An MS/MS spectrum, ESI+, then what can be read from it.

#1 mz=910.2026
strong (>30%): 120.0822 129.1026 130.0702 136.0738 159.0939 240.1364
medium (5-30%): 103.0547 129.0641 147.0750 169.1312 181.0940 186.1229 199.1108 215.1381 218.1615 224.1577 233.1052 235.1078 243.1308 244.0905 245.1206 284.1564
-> By mass alone: 103.0547 C8H7+. No formula scored well. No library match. tR 6.4 min.

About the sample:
Sample origin: Homo sapiens
MS platform: maXis
Method: aqueous extract, maXis
Material: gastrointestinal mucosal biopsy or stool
Title: Human dataset
Tags: Human, Gastrointestinal tract
